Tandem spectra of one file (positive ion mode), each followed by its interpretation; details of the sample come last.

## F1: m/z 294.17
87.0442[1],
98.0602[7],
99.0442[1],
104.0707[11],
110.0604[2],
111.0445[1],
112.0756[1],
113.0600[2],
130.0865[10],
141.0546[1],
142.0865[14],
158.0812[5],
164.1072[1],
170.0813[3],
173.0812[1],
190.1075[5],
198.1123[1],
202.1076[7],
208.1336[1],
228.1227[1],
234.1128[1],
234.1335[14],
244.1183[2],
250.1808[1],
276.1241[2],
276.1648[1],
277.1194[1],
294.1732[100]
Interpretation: Small ions: 173.0812 C8H13O4+, 170.0813 C8H12NO3+, 164.1072 C10H14NO+, 158.0812 C7H12NO3+, 142.0865 C7H12NO2+, 141.0546 C7H9O3+, 130.0865 C6H12NO2+, 113.0600 C6H9O2+, 112.0756 C6H10NO+, 111.0445 C6H7O2+, 110.0604 C6H8NO+, 104.0707 C4H10NO2+, 98.0602 C5H8NO+, 87.0442 C4H7O2+. Observed at 2.1 min.

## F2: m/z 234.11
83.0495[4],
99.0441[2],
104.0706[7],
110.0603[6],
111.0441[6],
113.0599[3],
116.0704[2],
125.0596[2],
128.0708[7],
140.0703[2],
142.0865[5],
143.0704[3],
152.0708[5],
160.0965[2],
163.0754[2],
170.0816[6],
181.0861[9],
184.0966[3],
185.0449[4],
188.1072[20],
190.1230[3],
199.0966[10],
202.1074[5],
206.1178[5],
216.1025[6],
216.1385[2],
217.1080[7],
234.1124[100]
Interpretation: Small ions: 170.0816 C8H12NO3+, 152.0708 C8H10NO2+, 143.0704 C7H11O3+, 142.0865 C7H12NO2+, 128.0708 C6H10NO2+, 125.0596 C7H9O2+, 116.0704 C5H10NO2+, 113.0599 C6H9O2+, 111.0441 C6H7O2+, 110.0603 C6H8NO+, 104.0706 C4H10NO2+, 99.0441 C5H7O2+, 83.0495 C5H7O+. Observed at 2.1 min.

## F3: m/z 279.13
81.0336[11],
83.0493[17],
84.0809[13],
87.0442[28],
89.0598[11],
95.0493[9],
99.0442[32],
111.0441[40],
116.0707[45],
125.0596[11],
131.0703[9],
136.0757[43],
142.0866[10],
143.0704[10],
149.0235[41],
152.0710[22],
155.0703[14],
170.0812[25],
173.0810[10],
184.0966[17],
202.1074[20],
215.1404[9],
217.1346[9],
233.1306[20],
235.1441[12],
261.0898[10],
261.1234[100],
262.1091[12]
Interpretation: Small ions: 173.0810 C8H13O4+, 170.0812 C8H12NO3+, 155.0703 C8H11O3+, 152.0710 C8H10NO2+, 143.0704 C7H11O3+, 142.0866 C7H12NO2+, 136.0757 C8H10NO+, 131.0703 C6H11O3+, 125.0596 C7H9O2+, 116.0707 C5H10NO2+, 111.0441 C6H7O2+, 99.0442 C5H7O2+, 95.0493 C6H7O+, 89.0598 C4H9O2+, 87.0442 C4H7O2+, 84.0809 C5H10N+, 83.0493 C5H7O+, 81.0336 C5H5O+. Commonly read as 136.0757 (tyrosine immonium), though other structures fit. Observed at 2.1 min.

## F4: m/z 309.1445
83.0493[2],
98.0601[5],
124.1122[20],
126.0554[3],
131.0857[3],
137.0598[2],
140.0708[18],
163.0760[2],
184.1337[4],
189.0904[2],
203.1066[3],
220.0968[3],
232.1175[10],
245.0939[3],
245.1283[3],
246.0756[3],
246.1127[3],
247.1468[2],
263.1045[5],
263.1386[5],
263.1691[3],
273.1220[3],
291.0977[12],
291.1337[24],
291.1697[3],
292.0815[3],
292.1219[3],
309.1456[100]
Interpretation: Small ions: 140.0708 C7H10NO2+, 137.0598 C8H9O2+, 131.0857 C10H11+, 126.0554 C6H8NO2+, 124.1122 C8H14N+, 98.0601 C5H8NO+, 83.0493 C5H7O+. Observed at 2.1 min.

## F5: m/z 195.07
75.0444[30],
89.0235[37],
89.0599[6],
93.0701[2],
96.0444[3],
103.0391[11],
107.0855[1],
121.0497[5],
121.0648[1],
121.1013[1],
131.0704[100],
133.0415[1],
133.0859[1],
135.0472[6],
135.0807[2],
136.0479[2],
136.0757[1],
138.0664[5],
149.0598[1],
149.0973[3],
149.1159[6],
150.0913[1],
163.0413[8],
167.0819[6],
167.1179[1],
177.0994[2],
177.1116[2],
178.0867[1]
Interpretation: Small ions: 131.0704 C6H11O3+, 121.0497 C4H9O4+, 103.0391 C4H7O3+, 89.0599 C4H9O2+, 89.0235 C3H5O3+, 75.0444 C3H7O2+. Observed at 2.1 min.

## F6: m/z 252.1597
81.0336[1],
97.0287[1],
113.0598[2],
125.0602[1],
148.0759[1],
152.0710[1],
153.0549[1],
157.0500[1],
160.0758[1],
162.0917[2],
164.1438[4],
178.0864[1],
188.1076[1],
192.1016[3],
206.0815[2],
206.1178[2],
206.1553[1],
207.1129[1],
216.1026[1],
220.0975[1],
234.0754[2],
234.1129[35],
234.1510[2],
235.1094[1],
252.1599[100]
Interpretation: Small ions: 164.1438 C11H18N+, 113.0598 C6H9O2+. Observed at 2.1 min.

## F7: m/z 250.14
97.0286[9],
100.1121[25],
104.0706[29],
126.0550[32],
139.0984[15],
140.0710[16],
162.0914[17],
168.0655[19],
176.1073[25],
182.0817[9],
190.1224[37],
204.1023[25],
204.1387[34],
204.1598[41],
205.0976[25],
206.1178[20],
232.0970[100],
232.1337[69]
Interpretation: Small ions: 140.0710 C7H10NO2+, 139.0984 C6H11N4+, 126.0550 C6H8NO2+, 104.0706 C4H10NO2+, 100.1121 C6H14N+, 97.0286 C5H5O2+. Observed at 2.1 min.

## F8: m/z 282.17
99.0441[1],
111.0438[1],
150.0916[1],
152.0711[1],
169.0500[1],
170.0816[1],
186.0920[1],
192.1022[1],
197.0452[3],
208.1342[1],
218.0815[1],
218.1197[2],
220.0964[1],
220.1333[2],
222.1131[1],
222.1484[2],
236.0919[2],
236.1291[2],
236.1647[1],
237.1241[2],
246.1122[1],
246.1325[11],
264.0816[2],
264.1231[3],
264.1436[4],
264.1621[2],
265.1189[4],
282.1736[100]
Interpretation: Small ions: 170.0816 C8H12NO3+, 169.0500 C8H9O4+, 152.0711 C8H10NO2+, 150.0916 C9H12NO+, 111.0438 C6H7O2+, 99.0441 C5H7O2+. Observed at 2.1 min.

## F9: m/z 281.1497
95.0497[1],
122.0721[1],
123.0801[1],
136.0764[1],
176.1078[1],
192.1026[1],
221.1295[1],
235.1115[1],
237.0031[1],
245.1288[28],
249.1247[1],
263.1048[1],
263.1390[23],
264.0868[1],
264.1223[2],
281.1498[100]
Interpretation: Unassigned. Observed at 2.1 min.

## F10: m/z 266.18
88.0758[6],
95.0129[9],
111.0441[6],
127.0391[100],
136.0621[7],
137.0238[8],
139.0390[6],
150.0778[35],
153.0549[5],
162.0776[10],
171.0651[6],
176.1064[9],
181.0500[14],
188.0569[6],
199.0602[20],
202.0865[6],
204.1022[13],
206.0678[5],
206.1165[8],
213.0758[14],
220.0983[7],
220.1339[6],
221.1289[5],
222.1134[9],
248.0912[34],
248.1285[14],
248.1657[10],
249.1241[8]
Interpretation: Small ions: 88.0758 C4H10NO+. Observed at 2.1 min.

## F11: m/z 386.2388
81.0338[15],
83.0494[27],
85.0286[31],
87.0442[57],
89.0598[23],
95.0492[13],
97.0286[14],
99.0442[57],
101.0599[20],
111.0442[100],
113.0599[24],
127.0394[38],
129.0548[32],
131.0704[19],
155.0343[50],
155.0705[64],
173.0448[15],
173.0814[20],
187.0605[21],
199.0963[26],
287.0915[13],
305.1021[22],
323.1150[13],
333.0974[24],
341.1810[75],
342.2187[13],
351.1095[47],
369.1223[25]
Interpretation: Small ions: 173.0814 C8H13O4+, 173.0448 C7H9O5+, 155.0705 C8H11O3+, 155.0343 C7H7O4+, 131.0704 C6H11O3+, 129.0548 C6H9O3+, 127.0394 C6H7O3+, 113.0599 C6H9O2+, 111.0442 C6H7O2+, 101.0599 C5H9O2+, 99.0442 C5H7O2+, 97.0286 C5H5O2+, 95.0492 C6H7O+, 89.0598 C4H9O2+, 87.0442 C4H7O2+, 85.0286 C4H5O2+, 83.0494 C5H7O+, 81.0338 C5H5O+. Commonly read as 89.0598 (polyethylene glycol unit), though other structures fit. Observed at 2.1 min.

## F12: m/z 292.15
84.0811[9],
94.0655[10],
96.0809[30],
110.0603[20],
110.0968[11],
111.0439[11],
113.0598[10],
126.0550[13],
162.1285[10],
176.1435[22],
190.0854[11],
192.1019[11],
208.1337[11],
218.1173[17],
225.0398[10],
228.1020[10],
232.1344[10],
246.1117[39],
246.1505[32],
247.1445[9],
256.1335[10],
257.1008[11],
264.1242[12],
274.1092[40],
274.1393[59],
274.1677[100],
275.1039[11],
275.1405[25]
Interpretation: Reads as calcium adduct ion (CaC11H28N2O2S+). Estimated probability 0.55. Observed at 2.1 min.

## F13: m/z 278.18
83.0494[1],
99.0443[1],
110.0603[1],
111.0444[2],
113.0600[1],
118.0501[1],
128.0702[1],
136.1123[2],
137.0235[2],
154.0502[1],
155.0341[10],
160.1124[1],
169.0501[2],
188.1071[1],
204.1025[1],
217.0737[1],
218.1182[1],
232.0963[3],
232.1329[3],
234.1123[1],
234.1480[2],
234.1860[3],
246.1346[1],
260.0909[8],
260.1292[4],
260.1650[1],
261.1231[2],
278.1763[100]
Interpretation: Small ions: 118.0501 C4H8NO3+. Observed at 2.2 min.

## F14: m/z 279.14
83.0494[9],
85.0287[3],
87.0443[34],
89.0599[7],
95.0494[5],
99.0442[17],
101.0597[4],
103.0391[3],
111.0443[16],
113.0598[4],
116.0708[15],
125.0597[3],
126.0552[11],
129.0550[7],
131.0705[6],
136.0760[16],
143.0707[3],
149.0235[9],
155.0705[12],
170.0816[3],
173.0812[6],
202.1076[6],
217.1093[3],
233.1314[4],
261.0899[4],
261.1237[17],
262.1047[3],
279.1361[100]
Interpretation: Small ions: 125.0597 C7H9O2+, 113.0598 C6H9O2+, 111.0443 C6H7O2+, 101.0597 C5H9O2+, 99.0442 C5H7O2+, 95.0494 C6H7O+, 89.0599 C4H9O2+, 87.0443 C4H7O2+, 85.0287 C4H5O2+, 83.0494 C5H7O+. Commonly read as 89.0599 (polyethylene glycol unit), though other structures fit. Observed at 2.2 min.

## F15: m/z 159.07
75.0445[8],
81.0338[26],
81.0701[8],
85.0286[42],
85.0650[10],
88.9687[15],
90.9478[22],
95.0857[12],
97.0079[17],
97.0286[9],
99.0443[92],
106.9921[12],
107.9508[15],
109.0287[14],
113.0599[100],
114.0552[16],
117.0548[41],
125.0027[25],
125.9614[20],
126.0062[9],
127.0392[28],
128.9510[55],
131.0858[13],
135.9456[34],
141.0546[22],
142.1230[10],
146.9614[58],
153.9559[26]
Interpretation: Likely inorganic or metal-containing ion. A better scan would help confirm this. Estimated probability 0.78. Observed at 2.2 min.

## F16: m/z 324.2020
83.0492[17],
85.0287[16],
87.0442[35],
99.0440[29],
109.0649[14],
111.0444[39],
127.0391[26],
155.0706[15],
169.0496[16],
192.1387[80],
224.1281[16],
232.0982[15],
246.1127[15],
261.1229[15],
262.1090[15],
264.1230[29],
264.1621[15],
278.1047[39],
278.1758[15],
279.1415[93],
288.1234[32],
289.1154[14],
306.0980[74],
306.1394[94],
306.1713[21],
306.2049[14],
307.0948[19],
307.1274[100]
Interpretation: Small ions: 111.0444 C6H7O2+, 109.0649 C7H9O+, 99.0440 C5H7O2+, 87.0442 C4H7O2+, 85.0287 C4H5O2+, 83.0492 C5H7O+. Observed at 2.2 min.

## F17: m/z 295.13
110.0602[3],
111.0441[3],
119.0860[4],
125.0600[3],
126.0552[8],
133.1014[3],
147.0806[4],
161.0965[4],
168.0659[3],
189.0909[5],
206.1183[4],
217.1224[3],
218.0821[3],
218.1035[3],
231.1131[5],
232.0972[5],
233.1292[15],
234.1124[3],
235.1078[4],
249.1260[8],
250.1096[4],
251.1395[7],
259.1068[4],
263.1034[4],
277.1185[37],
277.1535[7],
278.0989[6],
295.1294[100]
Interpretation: Small ions: 168.0659 C8H10NO3+, 133.1014 C10H13+, 126.0552 C6H8NO2+, 125.0600 C7H9O2+, 119.0860 C9H11+, 111.0441 C6H7O2+, 110.0602 C6H8NO+. Observed at 2.3 min.

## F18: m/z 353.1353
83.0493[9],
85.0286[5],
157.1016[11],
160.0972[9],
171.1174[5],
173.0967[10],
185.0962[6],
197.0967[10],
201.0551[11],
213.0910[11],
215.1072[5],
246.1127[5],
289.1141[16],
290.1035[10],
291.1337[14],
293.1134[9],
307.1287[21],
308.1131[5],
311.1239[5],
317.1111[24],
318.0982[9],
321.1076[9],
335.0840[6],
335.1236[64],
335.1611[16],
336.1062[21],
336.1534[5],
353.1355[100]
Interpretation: Small ions: 171.1174 C13H15+, 160.0972 C7H14NO3+, 157.1016 C12H13+, 85.0286 C4H5O2+, 83.0493 C5H7O+. Observed at 2.3 min.

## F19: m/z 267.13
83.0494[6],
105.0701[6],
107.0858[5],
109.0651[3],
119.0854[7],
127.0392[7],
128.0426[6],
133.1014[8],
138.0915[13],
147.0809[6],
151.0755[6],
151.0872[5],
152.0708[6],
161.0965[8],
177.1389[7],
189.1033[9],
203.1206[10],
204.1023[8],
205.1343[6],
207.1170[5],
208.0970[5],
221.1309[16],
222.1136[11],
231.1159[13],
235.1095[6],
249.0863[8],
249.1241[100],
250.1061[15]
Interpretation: Reads as calcium adduct ion (CaC10H27O3S+). Estimated probability 0.51. Observed at 2.3 min.

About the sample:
Source given for the study: environmental samples
Acquired on: Q Exactive
Setting: coral reef, Moorea
Material: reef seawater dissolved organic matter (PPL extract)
Extract: solid-phase extraction (PPL)
Title: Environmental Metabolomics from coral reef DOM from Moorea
